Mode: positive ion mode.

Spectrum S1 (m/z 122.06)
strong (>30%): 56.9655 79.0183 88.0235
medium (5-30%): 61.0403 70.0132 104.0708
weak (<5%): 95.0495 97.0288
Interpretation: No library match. No confident formula. Fragments with one fitting formula: 79.0183 C5H3O+. tR 7.5 min.

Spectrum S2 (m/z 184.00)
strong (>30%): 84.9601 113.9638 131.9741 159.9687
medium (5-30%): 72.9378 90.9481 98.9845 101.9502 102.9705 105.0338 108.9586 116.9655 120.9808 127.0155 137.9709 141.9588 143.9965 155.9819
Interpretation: Reads as inorganic or metal-containing ion. Confidence 0.80. tR 7.5 min.

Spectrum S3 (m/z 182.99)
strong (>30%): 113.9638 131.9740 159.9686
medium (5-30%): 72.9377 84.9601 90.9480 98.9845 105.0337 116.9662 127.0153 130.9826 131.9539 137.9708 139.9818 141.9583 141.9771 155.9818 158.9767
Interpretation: Reads as inorganic or metal-containing ion. Confidence 0.80. tR 7.5 min.

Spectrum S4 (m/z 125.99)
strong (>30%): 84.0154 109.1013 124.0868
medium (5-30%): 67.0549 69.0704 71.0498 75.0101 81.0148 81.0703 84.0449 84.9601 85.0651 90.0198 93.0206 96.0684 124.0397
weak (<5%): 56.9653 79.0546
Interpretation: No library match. No confident formula. tR 7.5 min.

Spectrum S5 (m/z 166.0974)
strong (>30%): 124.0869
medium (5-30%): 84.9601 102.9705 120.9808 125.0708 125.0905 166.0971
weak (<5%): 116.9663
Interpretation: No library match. No confident formula. Fragments with one fitting formula: 124.0869 C6H10N3+. tR 7.5 min.

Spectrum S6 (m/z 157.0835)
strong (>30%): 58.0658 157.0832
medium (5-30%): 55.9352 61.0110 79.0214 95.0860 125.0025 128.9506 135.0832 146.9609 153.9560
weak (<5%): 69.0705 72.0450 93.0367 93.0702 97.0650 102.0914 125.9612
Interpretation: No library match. No confident formula. tR 7.6 min.

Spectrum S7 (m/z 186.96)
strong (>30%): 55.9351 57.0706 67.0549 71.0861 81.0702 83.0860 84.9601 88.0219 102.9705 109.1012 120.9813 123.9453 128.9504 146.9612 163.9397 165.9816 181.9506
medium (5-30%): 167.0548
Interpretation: Reads as inorganic or metal-containing ion. Confidence 0.80. tR 7.6 min.

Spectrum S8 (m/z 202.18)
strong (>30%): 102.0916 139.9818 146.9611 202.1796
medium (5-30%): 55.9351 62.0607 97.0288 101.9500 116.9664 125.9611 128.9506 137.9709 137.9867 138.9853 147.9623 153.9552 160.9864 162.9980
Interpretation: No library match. No confident formula. Fragments with one fitting formula: 102.0916 C5H12NO+, 62.0607 C2H8NO+. tR 7.6 min.

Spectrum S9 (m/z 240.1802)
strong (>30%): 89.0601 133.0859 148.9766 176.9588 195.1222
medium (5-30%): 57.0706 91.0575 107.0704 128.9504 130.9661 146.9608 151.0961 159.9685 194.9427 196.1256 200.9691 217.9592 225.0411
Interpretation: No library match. No confident formula. Fragments with one fitting formula: 107.0704 C4H11O3+, 57.0706 C4H9+. tR 7.6 min.

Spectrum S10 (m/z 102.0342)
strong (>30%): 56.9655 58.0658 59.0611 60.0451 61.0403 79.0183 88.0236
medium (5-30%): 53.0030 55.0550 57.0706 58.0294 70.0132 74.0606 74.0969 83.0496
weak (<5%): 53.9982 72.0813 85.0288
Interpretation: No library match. No confident formula. tR 7.6 min.

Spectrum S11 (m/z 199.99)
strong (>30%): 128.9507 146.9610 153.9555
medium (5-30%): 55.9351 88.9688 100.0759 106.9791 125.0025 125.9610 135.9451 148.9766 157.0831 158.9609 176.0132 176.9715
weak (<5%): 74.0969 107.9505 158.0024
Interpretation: Reads as inorganic or metal-containing ion. Confidence 0.80. tR 7.6 min.

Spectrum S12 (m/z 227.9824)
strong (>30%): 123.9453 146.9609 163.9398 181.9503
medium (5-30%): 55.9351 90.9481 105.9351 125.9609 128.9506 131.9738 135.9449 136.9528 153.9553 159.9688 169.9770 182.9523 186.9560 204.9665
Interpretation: Reads as inorganic or metal-containing ion. Confidence 0.80. tR 7.7 min.

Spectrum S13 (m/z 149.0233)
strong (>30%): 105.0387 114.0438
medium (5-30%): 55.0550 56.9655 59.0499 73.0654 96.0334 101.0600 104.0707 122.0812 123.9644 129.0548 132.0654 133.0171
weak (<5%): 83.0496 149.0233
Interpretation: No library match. No confident formula. tR 7.8 min.

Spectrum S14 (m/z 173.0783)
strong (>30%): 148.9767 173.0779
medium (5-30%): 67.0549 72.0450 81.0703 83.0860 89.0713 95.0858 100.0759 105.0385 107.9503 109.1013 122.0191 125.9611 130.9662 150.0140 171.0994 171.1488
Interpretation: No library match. No confident formula. Fragments with one fitting formula: 100.0759 C5H10NO+. tR 7.8 min.

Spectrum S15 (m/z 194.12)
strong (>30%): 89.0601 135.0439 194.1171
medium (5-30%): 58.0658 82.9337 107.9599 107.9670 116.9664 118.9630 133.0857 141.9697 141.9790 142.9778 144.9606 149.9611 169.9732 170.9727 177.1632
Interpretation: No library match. No confident formula. Fragments with one fitting formula: 89.0601 C4H9O2+, 58.0658 C3H8N+. tR 7.8 min.

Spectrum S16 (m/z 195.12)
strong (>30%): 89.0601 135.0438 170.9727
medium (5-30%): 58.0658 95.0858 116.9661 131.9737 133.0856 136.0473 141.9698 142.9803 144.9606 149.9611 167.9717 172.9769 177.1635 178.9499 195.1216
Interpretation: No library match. No confident formula. Fragments with one fitting formula: 95.0858 C7H11+. tR 7.8 min.

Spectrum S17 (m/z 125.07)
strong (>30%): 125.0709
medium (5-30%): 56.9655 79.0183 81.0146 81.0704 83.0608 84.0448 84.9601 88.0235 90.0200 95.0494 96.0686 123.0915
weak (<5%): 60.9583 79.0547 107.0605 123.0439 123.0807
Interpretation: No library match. No confident formula. Fragments with one fitting formula: 107.0605 C6H7N2+, 95.0494 C6H7O+, 84.0448 C4H6NO+, 83.0608 C4H7N2+, 81.0704 C6H9+, 79.0547 C6H7+, 79.0183 C5H3O+. tR 7.8 min.

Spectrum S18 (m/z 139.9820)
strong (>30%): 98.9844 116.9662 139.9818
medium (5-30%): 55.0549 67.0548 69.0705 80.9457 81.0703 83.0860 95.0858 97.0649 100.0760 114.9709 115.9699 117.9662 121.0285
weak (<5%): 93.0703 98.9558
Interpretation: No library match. No confident formula. tR 7.9 min.

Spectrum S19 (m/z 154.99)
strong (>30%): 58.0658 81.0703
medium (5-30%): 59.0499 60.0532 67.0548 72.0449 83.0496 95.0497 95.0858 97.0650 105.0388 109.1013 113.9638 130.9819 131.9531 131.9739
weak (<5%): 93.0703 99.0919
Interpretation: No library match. No confident formula. tR 7.9 min.

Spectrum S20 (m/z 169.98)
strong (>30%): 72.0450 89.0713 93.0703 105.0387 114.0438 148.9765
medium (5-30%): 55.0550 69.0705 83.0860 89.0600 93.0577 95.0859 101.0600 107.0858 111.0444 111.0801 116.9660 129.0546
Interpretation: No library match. No confident formula. tR 7.9 min.

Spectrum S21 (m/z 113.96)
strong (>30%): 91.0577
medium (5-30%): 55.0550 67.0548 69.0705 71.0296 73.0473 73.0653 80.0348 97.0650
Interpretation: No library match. No confident formula. tR 7.9 min.

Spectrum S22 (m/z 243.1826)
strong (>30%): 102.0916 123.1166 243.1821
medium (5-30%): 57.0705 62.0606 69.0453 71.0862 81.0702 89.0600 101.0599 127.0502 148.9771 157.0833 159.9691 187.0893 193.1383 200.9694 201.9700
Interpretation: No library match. No confident formula. Fragments with one fitting formula: 127.0502 C5H7N2O2+, 123.1166 C9H15+, 102.0916 C5H12NO+, 81.0702 C6H9+, 71.0862 C5H11+, 69.0453 C3H5N2+, 62.0606 C2H8NO+, 57.0705 C4H9+. tR 7.9 min.

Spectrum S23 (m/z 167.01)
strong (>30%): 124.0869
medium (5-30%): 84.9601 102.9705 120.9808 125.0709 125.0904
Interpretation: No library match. No confident formula. tR 8.0 min.

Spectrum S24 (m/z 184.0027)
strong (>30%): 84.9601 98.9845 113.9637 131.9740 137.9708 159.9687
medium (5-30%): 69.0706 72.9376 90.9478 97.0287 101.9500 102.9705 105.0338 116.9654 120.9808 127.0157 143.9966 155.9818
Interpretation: Reads as inorganic or metal-containing ion. Confidence 0.80. tR 8.0 min.

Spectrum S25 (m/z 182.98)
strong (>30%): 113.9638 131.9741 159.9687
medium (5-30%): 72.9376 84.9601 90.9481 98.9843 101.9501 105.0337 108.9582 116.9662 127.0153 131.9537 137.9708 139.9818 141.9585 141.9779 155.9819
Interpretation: Reads as inorganic or metal-containing ion. Confidence 0.80. tR 8.0 min.

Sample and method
Sample origin: Streptomyces griseoflavus
Instrument: Q Exactive
Preparation in this study: LC-purified hormaomycin analysed on a Q Exactive mass spectrometer.
Method: Q Exactive
Strain: W384
Material: hormaomycin (LC purified)
Run type: standard
Data set: hormaomycin (Streptomyces griseoflavus W384)
